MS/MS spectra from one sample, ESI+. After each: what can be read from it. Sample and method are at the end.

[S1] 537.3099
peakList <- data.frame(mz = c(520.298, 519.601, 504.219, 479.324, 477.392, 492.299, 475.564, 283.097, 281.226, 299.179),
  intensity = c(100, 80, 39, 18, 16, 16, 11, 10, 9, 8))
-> Ion formula probably C31H47NaO4P+. Another ion of the same compound would help confirm this. Retention time: 1900 s.

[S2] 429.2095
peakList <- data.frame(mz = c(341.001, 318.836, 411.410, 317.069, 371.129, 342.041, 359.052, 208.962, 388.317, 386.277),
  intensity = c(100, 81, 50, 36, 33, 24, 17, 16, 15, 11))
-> Composition C20H38NaO4S2+; not identified further. Another ion of the same compound would help confirm this. Retention time: 1862 s.

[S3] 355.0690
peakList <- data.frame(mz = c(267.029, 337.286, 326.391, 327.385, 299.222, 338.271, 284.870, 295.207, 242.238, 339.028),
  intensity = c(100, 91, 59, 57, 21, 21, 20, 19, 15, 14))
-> Likely siloxane background ion. A better scan would help confirm this. Confidence 0.93. Retention time: 1955 s.

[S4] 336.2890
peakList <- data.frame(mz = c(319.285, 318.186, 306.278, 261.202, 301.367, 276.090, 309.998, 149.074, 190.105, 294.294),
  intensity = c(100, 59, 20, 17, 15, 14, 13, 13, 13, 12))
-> Composition C21H38NO2+; not identified further. Retention time: 1952 s.

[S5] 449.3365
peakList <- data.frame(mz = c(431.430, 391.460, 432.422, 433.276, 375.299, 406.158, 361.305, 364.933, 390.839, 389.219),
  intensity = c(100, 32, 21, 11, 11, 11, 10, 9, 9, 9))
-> Ion formula probably C26H45N2O4+. A better scan would help confirm this. Much of the strong signal is not assigned to this ion. Retention time: 1926 s.

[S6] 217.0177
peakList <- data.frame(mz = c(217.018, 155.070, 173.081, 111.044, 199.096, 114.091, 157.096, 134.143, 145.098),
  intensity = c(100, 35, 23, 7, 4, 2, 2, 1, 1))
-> Fragments with one fitting formula: 111.044 C6H7O2+. Retention time: 1957 s.

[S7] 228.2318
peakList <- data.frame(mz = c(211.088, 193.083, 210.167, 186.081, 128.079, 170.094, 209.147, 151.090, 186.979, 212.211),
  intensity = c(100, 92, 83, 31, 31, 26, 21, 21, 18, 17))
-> Ion formula probably C14H30NO+. A better scan would help confirm this. Retention time: 1917 s.

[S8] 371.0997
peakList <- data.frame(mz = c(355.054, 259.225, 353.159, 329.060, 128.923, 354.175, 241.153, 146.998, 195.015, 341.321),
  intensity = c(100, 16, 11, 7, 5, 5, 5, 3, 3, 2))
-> Likely siloxane background ion. A better scan would help confirm this. Confidence 0.93. Retention time: 1960 s.

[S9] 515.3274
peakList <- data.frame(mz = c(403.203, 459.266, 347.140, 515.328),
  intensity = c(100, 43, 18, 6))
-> Ion C31H48O4P+, likely [M+H]+ of C31H47O4P; structure open. Confidence 0.85. Retention time: 1888 s.
Peak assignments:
  m/z 347.140 C19H24O4P+
  m/z 403.203 C23H32O4P+
  m/z 459.266 C27H40O4P+ (loss of C4H8)
  m/z 515.328 C31H48O4P+ (precursor)

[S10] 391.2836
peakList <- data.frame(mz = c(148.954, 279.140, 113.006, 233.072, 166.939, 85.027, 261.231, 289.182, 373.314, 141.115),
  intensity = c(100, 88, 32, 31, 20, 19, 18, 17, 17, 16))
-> Ion formula probably C24H39O4+. A better scan would help confirm this. Much of the strong signal is not assigned to this ion. Retention time: 1888 s.

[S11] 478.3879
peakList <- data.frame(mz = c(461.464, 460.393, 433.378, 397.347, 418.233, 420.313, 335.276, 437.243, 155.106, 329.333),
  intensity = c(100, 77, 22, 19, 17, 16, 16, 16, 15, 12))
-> Ion formula probably C29H52NO4+. Much of the strong signal is not assigned to this ion. Retention time: 1944 s.

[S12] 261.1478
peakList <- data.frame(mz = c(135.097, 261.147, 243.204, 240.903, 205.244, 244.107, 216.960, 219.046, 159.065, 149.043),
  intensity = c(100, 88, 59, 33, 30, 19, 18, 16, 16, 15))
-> Ion formula probably C16H21O3+. A better scan would help confirm this. Much of the strong signal is not assigned to this ion. Retention time: 1942 s.

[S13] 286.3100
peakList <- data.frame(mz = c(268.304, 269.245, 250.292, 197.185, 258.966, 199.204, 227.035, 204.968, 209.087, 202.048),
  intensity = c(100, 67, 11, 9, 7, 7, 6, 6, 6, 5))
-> Ion formula probably C18H40NO+. Retention time: 1935 s.

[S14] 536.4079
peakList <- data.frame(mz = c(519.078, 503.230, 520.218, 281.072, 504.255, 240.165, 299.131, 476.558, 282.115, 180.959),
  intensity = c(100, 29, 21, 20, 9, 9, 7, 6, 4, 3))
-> Composition C28H59NO6P+; not identified further. A better scan would help confirm this. Retention time: 1964 s.

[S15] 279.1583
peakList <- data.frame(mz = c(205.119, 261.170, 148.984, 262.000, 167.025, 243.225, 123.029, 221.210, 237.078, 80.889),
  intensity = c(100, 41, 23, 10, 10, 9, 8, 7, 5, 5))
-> Ion formula probably C16H23O4+. Much of the strong signal is not assigned to this ion. Retention time: 1914 s.

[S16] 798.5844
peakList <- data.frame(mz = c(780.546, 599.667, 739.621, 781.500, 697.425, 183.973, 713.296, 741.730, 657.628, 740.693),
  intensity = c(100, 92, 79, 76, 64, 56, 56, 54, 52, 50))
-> Ion formula probably C48H80NO8+. Another ion of the same compound would help confirm this. Much of the strong signal is not assigned to this ion. Retention time: 1973 s.

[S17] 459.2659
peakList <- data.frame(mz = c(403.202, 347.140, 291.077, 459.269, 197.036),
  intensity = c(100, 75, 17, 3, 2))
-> Ion formula probably C27H40O4P+. Confidence 0.54. Retention time: 1892 s.
Peak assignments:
  m/z 291.077 C15H16O4P+
  m/z 347.140 C19H24O4P+
  m/z 403.202 C23H32O4P+ (loss of C4H8)
  m/z 459.269 C27H40O4P+ (precursor)

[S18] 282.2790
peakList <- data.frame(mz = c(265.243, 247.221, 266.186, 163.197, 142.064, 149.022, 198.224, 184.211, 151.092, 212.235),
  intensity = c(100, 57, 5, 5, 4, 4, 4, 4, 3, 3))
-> Composition C18H36NO+; not identified further. A better scan would help confirm this. Much of the strong signal is not assigned to this ion. Retention time: 1846 s.

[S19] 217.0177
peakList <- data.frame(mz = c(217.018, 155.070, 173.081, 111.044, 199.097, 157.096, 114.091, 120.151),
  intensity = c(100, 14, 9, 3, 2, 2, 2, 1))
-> Fragments with one fitting formula: 111.044 C6H7O2+. Retention time: 1897 s.

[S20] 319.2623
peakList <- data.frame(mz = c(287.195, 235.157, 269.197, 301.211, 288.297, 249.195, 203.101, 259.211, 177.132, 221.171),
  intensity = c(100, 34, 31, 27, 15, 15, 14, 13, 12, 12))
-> Composition C21H35O2+; not identified further. A better scan would help confirm this. Much of the strong signal is not assigned to this ion. Retention time: 1946 s.

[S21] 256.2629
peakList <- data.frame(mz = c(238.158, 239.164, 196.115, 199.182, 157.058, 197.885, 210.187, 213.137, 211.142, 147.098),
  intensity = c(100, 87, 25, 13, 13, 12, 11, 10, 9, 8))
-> Ion formula probably C16H34NO+. Retention time: 1876 s.

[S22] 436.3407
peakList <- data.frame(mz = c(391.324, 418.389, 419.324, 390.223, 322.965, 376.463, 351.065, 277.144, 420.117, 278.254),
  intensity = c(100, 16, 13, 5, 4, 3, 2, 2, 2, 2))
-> Ion formula probably C26H46NO4+. A better scan would help confirm this. Retention time: 1918 s.

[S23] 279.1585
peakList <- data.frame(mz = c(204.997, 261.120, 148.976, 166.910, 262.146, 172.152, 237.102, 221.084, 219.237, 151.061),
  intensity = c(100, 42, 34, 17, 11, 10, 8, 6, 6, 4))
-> Composition C16H23O4+; not identified further. A better scan would help confirm this. Much of the strong signal is not assigned to this ion. Retention time: 1854 s.

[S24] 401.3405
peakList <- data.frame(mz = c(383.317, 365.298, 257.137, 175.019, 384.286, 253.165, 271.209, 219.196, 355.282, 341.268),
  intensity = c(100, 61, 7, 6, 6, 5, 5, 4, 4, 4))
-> Composition C27H45O2+; not identified further. A better scan would help confirm this. Much of the strong signal is not assigned to this ion. Retention time: 1879 s.

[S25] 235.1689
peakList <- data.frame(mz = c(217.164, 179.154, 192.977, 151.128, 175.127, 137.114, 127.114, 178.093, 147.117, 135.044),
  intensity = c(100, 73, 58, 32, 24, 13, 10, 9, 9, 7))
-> Ion formula probably C15H23O2+. Much of the strong signal is not assigned to this ion. Retention time: 1937 s.

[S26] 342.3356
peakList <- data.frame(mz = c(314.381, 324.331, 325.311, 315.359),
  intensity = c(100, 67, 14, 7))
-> Ion formula probably C21H44NO2+. A better scan would help confirm this. Much of the strong signal is not assigned to this ion. Retention time: 1927 s.

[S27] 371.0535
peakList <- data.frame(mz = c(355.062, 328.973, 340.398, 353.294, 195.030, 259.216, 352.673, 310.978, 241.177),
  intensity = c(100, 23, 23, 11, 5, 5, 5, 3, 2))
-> Likely metal adduct ion. A better scan would help confirm this. Confidence 0.76. Retention time: 1891 s.

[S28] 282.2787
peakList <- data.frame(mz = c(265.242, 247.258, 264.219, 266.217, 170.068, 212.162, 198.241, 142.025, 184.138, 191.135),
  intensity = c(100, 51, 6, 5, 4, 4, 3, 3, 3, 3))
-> Ion formula probably C18H36NO+. Retention time: 1906 s.

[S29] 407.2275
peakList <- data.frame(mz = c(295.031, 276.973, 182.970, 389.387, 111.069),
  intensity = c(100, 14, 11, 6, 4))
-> Composition C20H39O4S2+; not identified further. A better scan would help confirm this. Much of the strong signal is not assigned to this ion. Retention time: 1853 s.

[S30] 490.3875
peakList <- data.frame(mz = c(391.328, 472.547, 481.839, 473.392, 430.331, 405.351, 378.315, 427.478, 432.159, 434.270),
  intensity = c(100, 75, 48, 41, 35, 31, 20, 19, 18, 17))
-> Ion formula probably C30H52NO4+. Much of the strong signal is not assigned to this ion. Retention time: 1950 s.

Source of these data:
Species: Homo sapiens
Mass spectrometer: LTQ Orbitrap Velos
Study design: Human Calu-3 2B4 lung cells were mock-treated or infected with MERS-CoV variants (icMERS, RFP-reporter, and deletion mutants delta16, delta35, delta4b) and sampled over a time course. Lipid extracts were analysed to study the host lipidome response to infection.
Treatment: MERS-CoV delta35 mutant infection
Time: 0 hours
Method: lipidomics, positive mode
Material: Calu-3 2B4 cells
Dataset: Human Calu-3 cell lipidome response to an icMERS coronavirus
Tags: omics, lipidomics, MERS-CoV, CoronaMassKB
